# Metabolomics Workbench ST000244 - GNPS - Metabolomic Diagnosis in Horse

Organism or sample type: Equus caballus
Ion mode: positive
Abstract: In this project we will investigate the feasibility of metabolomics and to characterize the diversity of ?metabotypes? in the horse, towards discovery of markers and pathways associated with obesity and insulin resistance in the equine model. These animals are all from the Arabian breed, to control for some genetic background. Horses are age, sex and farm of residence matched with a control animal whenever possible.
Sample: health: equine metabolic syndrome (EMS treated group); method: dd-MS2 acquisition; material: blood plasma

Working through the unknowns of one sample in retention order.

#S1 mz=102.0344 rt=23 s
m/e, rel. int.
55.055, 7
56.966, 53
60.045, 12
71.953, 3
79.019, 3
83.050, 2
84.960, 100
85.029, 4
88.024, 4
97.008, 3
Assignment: Unassigned.

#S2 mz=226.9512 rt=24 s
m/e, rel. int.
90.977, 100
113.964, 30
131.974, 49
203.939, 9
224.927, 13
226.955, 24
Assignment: Likely inorganic or metal-containing ion. This scan alone may not settle the call. Estimated probability 0.74.

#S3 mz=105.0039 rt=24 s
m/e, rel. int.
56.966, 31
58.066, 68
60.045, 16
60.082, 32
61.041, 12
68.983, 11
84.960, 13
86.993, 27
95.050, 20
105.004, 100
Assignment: Losses from the precursor: H2O to 86.993, 2 H2O to 68.983.

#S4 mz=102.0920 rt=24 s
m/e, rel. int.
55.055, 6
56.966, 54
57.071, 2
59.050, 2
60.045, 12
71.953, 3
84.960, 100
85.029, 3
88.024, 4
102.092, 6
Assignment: Best ion formula, uncertain: C5H12NO+. This spectrum alone may not be enough to confirm it. Much of the strong signal is not assigned to this ion.

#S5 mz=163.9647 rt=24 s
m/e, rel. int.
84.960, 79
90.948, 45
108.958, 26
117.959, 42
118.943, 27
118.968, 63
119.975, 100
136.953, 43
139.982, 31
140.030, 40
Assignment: Likely inorganic or metal-containing ion. Estimated probability 0.80.

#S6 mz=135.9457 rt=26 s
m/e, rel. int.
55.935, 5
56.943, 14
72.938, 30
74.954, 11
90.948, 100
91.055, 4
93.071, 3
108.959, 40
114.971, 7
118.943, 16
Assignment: Likely inorganic or metal-containing ion. Estimated probability 0.80.

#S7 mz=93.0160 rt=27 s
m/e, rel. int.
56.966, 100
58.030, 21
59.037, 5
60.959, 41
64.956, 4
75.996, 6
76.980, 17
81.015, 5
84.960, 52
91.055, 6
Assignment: Likely inorganic or metal-containing ion. Estimated probability 0.80.

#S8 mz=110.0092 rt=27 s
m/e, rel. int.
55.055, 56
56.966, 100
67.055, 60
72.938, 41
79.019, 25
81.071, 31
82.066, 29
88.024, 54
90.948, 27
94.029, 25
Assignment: No annotation.

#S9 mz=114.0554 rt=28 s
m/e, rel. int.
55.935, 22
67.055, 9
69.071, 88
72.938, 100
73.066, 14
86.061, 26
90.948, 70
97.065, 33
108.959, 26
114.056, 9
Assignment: Ion C5H8NO2+, likely [M+H]+ of C5H7NO2; structure open. Much of the strong signal is not assigned to this ion.

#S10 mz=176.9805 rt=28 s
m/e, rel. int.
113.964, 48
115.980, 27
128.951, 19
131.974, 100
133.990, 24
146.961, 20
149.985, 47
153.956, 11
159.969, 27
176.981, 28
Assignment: Likely inorganic or metal-containing ion. Estimated probability 0.80.

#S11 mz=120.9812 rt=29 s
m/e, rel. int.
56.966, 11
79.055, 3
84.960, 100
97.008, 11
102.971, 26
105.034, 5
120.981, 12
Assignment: Likely inorganic or metal-containing ion. Estimated probability 0.80.

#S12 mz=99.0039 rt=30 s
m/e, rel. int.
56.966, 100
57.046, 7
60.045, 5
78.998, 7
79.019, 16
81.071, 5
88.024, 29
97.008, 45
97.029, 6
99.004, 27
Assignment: No confident match or formula.

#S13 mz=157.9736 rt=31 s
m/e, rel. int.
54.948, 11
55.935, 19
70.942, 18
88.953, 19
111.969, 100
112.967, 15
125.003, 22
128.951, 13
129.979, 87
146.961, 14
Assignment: Likely inorganic or metal-containing ion. Estimated probability 0.80.

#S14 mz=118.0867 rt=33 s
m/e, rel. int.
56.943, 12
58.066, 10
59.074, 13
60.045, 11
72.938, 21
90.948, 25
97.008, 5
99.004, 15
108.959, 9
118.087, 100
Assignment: Ion formula C5H12NO2+; adduct and structure open.

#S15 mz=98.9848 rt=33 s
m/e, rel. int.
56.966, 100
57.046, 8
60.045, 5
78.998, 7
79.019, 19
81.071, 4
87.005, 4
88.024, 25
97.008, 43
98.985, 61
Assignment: Best ion formula, uncertain: C2H4KO2+. This spectrum alone may not be enough to confirm it. Much of the strong signal is not assigned to this ion.

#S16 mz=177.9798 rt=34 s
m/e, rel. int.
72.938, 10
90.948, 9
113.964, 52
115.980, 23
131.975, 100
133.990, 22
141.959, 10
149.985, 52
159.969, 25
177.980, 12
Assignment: Likely inorganic or metal-containing ion. Estimated probability 0.80.

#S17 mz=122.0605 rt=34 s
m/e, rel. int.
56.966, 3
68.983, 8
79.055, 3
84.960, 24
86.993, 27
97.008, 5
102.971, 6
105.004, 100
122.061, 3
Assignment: Best ion formula, uncertain: C7H8NO+. This spectrum alone may not be enough to confirm it. Much of the strong signal is not assigned to this ion.

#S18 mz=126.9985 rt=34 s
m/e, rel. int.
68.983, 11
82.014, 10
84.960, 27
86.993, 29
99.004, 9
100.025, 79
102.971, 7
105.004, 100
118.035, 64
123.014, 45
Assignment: Probably not a sample metabolite as such: magnesium adduct ion, MgC2H3N2O3+. Estimated probability 0.59.

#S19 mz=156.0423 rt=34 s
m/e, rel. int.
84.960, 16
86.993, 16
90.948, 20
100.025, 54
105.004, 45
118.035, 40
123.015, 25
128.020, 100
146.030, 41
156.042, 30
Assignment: Best ion formula, uncertain: C5H11KNO2+. This ion alone may not settle the call. Much of the strong signal is not assigned to this ion.

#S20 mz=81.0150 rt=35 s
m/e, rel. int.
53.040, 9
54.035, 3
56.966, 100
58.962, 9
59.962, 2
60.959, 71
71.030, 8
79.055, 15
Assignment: Likely inorganic or metal-containing ion. Estimated probability 0.80.

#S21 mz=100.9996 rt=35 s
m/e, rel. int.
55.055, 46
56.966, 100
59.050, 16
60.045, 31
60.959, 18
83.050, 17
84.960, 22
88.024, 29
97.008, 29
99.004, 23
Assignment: Not annotated.

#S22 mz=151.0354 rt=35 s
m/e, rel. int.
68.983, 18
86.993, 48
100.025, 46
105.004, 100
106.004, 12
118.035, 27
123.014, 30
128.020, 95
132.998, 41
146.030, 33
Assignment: Probably not a sample metabolite as such: magnesium adduct ion, MgC5H7N2O2+. Estimated probability 0.79.

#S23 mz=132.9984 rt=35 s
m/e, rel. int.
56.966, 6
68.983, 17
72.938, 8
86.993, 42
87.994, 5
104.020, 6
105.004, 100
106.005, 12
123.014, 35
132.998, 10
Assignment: Probably not a sample metabolite as such: magnesium adduct ion, MgC2H5O5+. Estimated probability 0.97.

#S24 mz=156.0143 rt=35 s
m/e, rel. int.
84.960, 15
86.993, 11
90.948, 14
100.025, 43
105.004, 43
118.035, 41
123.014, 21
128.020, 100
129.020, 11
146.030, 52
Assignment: Probably not a sample metabolite as such: magnesium adduct ion, MgC4H6NO4+. Estimated probability 0.95.

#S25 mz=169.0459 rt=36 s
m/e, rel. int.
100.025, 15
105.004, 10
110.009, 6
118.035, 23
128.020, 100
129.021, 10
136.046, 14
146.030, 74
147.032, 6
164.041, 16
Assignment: Probably not a sample metabolite as such: magnesium adduct ion, MgC5H9N2O3+. Estimated probability 0.93.

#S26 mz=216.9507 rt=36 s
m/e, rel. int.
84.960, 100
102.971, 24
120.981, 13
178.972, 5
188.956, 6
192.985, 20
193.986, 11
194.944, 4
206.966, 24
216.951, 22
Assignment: Likely inorganic or metal-containing ion. Estimated probability 0.80.

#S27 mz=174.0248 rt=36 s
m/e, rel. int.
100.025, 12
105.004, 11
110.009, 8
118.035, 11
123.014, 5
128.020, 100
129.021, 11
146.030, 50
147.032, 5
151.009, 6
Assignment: Probably not a sample metabolite as such: magnesium adduct ion, MgC4H8NO5+. Estimated probability 0.77.

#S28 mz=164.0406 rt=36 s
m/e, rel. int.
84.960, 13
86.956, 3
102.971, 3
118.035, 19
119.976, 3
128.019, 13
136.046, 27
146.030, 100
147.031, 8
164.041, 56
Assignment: Losses from the precursor: H2O to 146.030, CO to 136.046, 2 H2O to 128.019, CH2O2 to 118.035.

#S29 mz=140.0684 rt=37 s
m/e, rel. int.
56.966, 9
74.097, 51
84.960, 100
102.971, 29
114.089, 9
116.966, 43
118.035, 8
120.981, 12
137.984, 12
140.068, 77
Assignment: Ion formula C5H11NNaO2+; adduct and structure open. This ion alone may not settle the call. Much of the strong signal is not assigned to this ion.

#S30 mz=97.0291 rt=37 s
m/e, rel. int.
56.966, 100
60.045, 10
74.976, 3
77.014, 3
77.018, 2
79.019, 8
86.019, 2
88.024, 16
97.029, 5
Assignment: Fragments with one fitting formula: 79.019 C5H3O+.
